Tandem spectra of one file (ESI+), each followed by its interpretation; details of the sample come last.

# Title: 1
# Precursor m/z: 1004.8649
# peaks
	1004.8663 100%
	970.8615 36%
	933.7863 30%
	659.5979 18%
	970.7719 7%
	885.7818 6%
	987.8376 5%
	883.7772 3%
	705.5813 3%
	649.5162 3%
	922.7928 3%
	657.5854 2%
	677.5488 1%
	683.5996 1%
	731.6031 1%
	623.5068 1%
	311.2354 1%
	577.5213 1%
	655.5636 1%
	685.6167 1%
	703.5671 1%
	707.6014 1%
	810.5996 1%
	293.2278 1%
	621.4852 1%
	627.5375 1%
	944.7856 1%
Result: Ion formula probably C65H114NO6+. Eluted at 642 s.

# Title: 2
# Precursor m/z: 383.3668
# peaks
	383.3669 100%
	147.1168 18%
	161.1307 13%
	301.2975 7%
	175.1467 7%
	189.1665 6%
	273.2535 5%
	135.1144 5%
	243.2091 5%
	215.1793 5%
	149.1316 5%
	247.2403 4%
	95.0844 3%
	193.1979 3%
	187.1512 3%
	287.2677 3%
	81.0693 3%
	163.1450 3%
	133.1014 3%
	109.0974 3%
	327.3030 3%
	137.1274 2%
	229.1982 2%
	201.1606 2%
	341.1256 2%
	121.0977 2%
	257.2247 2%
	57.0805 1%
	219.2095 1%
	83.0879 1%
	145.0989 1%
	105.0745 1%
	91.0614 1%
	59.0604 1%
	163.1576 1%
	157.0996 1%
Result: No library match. No formula scored well. Neutral losses: C4H8 to 327.3030. Small ions: 147.1168 C11H15+, 133.1014 C10H13+, 81.0693 C6H9+. Eluted at 643 s.

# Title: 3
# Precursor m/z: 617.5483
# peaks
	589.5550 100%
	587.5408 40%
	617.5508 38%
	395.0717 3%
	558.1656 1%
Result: Reads as inorganic or metal-containing ion. A better scan would help confirm this. Eluted at 643 s.

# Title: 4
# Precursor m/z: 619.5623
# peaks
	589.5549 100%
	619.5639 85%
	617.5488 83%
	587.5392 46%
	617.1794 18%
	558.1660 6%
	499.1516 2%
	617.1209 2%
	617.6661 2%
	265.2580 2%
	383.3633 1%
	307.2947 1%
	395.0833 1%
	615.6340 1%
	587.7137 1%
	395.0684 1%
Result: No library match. Candidate ion formulas, none certain: C35H75N2O6+ (58% of fragment height). Eluted at 643 s.

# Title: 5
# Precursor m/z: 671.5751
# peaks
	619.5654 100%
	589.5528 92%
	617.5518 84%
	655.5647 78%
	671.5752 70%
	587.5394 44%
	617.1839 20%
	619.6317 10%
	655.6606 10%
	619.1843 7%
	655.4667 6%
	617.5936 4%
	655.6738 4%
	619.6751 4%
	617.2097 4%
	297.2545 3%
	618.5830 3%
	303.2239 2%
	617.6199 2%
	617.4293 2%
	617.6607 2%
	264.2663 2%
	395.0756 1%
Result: Reads as inorganic or metal-containing ion. Eluted at 644 s.

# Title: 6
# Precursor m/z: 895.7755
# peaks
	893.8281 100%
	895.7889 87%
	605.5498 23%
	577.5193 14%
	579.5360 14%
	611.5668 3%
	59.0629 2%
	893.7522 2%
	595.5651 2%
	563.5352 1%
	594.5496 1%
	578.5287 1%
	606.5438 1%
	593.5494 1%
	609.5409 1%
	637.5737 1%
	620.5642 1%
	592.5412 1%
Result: The ion is C56H104NaO6+. A better scan would help confirm this. Eluted at 644 s.

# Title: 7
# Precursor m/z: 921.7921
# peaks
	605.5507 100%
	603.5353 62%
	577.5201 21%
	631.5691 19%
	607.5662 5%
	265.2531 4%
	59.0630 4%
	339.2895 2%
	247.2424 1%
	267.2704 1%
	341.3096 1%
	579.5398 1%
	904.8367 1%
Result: Ion formula probably C58H106NaO6+. Eluted at 645 s.
Peaks: 265.2531: C18H33O+ | 631.5691: C41H75O4+

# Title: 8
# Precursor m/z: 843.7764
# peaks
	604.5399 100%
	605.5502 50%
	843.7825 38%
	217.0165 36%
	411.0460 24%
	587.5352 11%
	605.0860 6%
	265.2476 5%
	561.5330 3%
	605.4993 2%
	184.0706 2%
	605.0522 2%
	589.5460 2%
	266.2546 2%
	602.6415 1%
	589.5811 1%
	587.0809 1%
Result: Ion formula probably C55H103O5+. This ion alone may not settle the call. Eluted at 645 s.

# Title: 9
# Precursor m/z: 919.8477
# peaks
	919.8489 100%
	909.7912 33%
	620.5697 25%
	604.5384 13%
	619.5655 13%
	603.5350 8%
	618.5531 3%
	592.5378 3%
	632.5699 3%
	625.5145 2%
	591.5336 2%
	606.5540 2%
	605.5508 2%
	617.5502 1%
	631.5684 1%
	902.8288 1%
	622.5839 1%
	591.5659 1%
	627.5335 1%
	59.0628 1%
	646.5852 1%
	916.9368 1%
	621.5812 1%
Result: Ion formula probably C57H111N2O6+. This ion alone may not settle the call. Eluted at 649 s.

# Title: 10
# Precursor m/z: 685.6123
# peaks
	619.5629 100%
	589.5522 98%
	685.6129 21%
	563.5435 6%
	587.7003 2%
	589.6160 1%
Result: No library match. Candidate ion formulas, none certain: C40H81N2O6+ (90% of fragment height). Eluted at 653 s.

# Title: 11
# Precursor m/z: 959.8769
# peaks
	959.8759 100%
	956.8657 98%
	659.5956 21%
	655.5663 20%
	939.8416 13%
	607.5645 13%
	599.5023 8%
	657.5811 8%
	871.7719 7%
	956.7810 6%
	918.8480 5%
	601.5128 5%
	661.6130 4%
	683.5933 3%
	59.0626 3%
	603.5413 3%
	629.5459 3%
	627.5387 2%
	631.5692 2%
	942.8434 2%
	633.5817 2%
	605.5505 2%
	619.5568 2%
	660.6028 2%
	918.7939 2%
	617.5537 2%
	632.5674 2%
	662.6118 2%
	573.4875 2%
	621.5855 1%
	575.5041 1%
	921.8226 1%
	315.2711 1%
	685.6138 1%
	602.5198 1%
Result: The ion is C60H115N2O6+. This ion alone may not settle the call. Eluted at 655 s.

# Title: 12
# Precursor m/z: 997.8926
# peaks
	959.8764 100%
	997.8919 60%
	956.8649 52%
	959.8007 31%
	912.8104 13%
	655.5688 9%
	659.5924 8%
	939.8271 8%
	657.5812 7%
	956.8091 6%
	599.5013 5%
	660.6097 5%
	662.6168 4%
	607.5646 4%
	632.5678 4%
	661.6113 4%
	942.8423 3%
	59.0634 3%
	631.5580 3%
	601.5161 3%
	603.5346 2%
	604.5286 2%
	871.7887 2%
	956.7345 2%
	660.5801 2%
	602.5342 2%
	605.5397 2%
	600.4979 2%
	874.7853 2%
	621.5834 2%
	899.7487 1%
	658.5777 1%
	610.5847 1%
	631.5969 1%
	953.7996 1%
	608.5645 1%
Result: Ion formula probably C63H117N2O6+. This ion alone may not settle the call. Eluted at 655 s.
Peaks: 655.5688: C43H75O4+ | 659.5924: C38H79N2O6+ | 956.8649: C61H114NO6+ (loss of C2H3N) | 959.8764: C60H115N2O6+ (loss of C3H2) | 997.8919: precursor

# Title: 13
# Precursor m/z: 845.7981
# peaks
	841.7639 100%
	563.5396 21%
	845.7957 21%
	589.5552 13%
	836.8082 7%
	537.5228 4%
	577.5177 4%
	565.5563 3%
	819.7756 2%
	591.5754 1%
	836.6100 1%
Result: Ion formula probably C55H105O5+. Some main peaks are unassigned, so the spectrum may be mixed. Eluted at 655 s.

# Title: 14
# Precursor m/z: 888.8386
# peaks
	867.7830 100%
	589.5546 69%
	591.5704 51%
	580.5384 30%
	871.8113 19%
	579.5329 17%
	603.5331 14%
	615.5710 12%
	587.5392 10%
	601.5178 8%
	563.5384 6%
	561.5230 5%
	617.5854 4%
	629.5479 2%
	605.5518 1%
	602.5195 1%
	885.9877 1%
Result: The ion is C57H110NO5+. Class: Glycerolipids. Eluted at 657 s.
Peaks: 561.5230: C37H69O3+ | 563.5384: C37H71O3+ | 579.5329: C37H71O4+ | 587.5392: C39H71O3+ | 589.5546: C39H73O3+ | 591.5704: C39H75O3+ | 603.5331: C39H71O4+ | 615.5710: C41H75O3+ | 871.8113: C57H107O5+ (loss of NH3)

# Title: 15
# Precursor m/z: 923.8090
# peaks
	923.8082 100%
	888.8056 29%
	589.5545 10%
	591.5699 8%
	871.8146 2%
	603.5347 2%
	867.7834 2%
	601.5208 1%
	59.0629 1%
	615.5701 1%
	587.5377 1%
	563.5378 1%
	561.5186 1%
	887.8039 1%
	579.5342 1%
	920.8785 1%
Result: The ion is C58H108NaO6+. This ion alone may not settle the call. Eluted at 657 s.

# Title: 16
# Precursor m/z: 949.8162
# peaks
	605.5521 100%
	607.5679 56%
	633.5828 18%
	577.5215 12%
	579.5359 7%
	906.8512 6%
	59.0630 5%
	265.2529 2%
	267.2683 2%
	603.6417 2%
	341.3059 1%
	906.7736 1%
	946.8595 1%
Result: Ion formula probably C60H110NaO6+. Eluted at 660 s.
Peaks: 577.5215: C37H69O4+ | 605.5521: C39H73O4+ | 607.5679: C39H75O4+

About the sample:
Species: Rattus norvegicus
Preparation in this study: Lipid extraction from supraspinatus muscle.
Setting: left shoulder
Material: supraspinatus muscle
Health: rotator cuff tear
Time: 30 days after surgery
Title: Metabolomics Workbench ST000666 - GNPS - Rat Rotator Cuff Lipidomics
